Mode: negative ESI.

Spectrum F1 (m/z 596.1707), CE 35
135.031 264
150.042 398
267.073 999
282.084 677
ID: No annotation. Retention 4.0 min.

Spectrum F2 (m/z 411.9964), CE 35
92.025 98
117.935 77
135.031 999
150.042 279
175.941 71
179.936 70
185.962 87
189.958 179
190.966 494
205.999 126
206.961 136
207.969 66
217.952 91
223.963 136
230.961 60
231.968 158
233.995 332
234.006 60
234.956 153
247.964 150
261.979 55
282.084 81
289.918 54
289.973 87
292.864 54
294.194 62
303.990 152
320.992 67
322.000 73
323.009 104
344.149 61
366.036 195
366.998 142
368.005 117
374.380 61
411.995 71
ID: Losses from the precursor: CO2 to 368.005. Retention 3.9 min.

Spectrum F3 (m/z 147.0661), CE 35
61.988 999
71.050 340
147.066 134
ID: Ion formula C6H11O4-; adduct and structure open. Some main peaks are unassigned, so the spectrum may be mixed. The spectrum may be mixed. Retention 3.9 min.

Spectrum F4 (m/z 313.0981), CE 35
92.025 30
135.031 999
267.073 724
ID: Ion formula probably C11H14N5O6-. What was isolated is the M+1 isotope of that ion. Confidence 0.68. The spectrum may be mixed. Retention 3.9 min.

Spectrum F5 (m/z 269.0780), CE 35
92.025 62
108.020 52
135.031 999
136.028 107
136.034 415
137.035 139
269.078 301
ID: Unassigned. Retention 3.9 min.

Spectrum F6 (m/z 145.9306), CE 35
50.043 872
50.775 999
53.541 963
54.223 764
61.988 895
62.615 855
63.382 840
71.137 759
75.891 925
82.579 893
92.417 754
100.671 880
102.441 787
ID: Likely inorganic or metal-containing ion. A better scan would help confirm this. Confidence 0.78. Retention 3.9 min.

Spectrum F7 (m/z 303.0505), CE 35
92.025 31
135.031 999 C5H3N4O- from *n1cnc2c(=O)nc[nH]c21
267.073 839 C10H11N4O5- loss of HCl
ID: [M+Cl]- of C10H12N4O5, probably Inosine, O=c1nc[nH]c2c1ncn2C1OC(CO)C(O)C1O. Confidence 0.78. Retention 3.9 min.
Candidates for C10H12N4O5 [M+Cl]-, with the chance of each: Inosine, O=c1nc[nH]c2c1ncn2C1OC(CO)C(O)C1O, p=78% | other, p=22%

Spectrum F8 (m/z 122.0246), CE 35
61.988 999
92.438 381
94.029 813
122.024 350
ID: Ion formula probably C6H4NO2-. Some main peaks are unassigned, so the spectrum may be mixed. Retention 3.9 min.

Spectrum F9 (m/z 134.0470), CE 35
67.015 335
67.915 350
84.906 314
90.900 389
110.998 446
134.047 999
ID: Ion formula probably C5H4N5-. A better scan would help confirm this. Some main peaks are unassigned, so the spectrum may be mixed. Retention 3.9 min.

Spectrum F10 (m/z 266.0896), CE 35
92.025 62 C4H2N3-
108.020 40
135.031 999 C5H3N4O-
ID: Likely formula C10H13N5O4 ([M-H]-, ion C10H12N5O4-). Confidence 0.84. Retention 3.9 min.

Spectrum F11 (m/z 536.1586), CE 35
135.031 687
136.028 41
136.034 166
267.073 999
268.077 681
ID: Ion formula C20H23N8O10-; adduct and structure open. What was isolated is the M+1 isotope of that ion. Confidence 0.97. Retention 3.9 min.

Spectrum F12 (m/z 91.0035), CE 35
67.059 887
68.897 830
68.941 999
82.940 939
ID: Likely inorganic or metal-containing ion. Confidence 0.65. Retention 3.9 min.

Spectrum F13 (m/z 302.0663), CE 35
135.031 999 C5H3N4O-
267.073 782
ID: Likely formula C10H13N5O4 ([M+Cl]-, ion C10H13ClN5O4-). Another ion of the same compound would help confirm this. Confidence 0.75. Retention 3.9 min.

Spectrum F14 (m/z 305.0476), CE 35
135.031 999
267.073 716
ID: [M+Cl]- of C10H12N4O5, probably Inosine, O=c1nc[nH]c2c1ncn2C1OC(CO)C(O)C1O. Class: Purine nucleosides. What was isolated is the M+2 isotope of that ion. Confidence 0.74. Retention 3.9 min.

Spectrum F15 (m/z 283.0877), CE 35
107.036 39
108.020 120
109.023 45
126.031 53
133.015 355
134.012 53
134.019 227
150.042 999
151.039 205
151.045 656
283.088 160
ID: Tentatively Guanosine, Nc1nc2c(ncn2C2OC(CO)C(O)C2O)c(=O)[nH]1 (C10H13N5O5, [M-H]-). Class: Purine nucleosides. What was isolated is the M+1 isotope of that ion. Confidence 0.61. Retention 4.0 min.

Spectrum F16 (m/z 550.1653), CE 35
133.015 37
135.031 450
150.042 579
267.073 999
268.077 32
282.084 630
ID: Not annotated. Retention 4.0 min.

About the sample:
Organism or sample type: Vibrio cholerae
MS platform: Thermo Fusion Orbitrap
Study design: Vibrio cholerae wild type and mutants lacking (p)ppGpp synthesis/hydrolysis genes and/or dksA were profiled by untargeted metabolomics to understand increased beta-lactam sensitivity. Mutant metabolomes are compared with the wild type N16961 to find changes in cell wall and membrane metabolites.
Strain: N16961 background
Method: rp neg
Material: bacterial cells
This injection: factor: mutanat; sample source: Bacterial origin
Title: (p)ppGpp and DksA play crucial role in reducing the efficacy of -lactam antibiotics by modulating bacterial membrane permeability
